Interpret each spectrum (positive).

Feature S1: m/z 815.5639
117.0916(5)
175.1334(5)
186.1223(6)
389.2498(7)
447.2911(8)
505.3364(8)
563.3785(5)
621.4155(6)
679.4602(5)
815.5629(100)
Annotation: Low-mass fragments fit 117.0916 C6H13O2+. RT 9.9 min.

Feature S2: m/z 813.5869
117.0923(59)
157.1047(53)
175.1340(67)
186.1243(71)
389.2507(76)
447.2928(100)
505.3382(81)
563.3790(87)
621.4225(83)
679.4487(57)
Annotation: Low-mass fragments fit 117.0923 C6H13O2+. RT 9.9 min.

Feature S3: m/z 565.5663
281.2949(12)
282.2795(85) <C18H36NO+>
283.2832(25)
299.3043(34)
300.3074(9)
309.3269(18) <C20H41N2+>
310.3122(100) <C20H40NO+>
311.3143(12)
327.3360(30)
565.5680(8) <precursor>
Annotation: Tentative composition C36H73N2O2+. This spectrum alone may not be enough to confirm it. RT 9.9 min.
Possible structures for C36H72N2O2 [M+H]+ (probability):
- N-[2-(hexadecanoylamino)ethyl]octadecanamide, CCCCCCCCCCCCCCCCCC(=O)NCCNC(=O)CCCCCCCCCCCCCCC, p=0.11
- CCCCCCCCCCCCCCCC(=O)NCCN(CC)C(=O)CCCCCCCCCCCCCCC (in silico), p=0.05
- something else, p=0.84

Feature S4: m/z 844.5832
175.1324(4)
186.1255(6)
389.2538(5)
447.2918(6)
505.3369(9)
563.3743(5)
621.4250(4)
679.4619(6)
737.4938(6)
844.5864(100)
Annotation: Unknown. RT 10.1 min.

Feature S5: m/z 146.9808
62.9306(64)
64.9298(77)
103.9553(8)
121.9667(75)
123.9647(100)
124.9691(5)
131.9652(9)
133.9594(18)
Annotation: Reads as inorganic or metal-containing ion. RT 10.9 min.

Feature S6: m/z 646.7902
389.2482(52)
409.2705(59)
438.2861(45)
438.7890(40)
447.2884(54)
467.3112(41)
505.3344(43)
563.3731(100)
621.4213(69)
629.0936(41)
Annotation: Unassigned. RT 11.0 min.

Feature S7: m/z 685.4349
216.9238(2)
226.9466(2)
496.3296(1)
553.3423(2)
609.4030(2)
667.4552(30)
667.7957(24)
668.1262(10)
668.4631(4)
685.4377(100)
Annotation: Tentative composition C42H63NaO4P+. This ion alone may not settle the call. RT 11.4 min.

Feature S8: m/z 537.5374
129.9879(7)
281.2967(17) <C18H37N2+>
282.2797(100) <C18H36NO+>
283.2846(23)
299.3071(24) <C18H39N2O+>
300.3098(5)
537.5386(5) <precursor>
Annotation: Tentatively N-[2-(hexadecanoylamino)ethyl]hexadecanamide, CCCCCCCCCCCCCCCC(=O)NCCNC(=O)CCCCCCCCCCCCCCC or a related isomer (C34H68N2O2, [M+H]+). RT 11.5 min.
Possible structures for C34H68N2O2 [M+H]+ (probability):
- N-[2-(hexadecanoylamino)ethyl]hexadecanamide, CCCCCCCCCCCCCCCC(=O)NCCNC(=O)CCCCCCCCCCCCCCC, p=0.68
- something else, p=0.32

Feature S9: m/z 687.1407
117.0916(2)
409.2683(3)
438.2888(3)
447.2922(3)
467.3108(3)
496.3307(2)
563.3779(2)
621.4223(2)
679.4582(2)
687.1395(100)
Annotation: Low-mass fragments fit 117.0916 C6H13O2+. RT 11.6 min.

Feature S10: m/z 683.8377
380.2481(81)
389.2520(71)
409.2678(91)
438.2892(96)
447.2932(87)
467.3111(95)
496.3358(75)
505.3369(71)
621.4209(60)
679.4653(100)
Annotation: Unassigned. RT 11.7 min.

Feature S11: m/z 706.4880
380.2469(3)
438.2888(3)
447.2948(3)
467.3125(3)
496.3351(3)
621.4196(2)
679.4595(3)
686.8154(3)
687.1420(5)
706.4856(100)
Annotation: No annotation. RT 11.9 min.

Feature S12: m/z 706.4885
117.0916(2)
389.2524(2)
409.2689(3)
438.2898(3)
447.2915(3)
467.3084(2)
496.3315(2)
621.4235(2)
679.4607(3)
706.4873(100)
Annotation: Low-mass fragments fit 117.0916 C6H13O2+. RT 12.0 min.

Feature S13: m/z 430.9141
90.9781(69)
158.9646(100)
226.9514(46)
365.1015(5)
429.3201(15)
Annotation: Reads as salt cluster ion (C6H6O12Na7+). RT 12.0 min.

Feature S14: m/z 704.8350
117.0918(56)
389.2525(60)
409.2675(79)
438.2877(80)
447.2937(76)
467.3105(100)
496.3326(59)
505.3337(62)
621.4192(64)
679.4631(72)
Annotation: Low-mass fragments fit 117.0918 C6H13O2+. RT 12.1 min.

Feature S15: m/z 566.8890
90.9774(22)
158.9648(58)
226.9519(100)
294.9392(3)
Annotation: Reads as inorganic or metal-containing ion. RT 12.2 min.

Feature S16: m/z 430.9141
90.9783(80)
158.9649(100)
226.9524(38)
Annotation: Reads as salt cluster ion (C6H6O12Na7+). RT 12.2 min.

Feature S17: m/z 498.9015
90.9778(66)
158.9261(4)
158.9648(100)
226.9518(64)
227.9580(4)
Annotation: Reads as salt cluster ion (C7H3O10F6Na6+). RT 12.2 min.

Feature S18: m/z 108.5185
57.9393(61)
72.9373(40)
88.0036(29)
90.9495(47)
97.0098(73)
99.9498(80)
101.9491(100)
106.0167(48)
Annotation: Reads as inorganic or metal-containing ion. This scan alone may not settle the call. RT 12.2 min.

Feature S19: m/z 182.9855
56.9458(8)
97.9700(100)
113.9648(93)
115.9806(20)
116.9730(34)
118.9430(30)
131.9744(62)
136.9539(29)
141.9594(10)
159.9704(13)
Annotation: Reads as inorganic or metal-containing ion. RT 12.4 min.

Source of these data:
Source given for the study: food metagenome
Mass spectrometer: maXis
Preparation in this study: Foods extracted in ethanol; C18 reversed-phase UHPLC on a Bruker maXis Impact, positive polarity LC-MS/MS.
Material: food
Dose: 10x dilution
Method: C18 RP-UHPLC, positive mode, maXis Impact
Extract: ethanol
Study: FOOD Project - Plate 1
Accession: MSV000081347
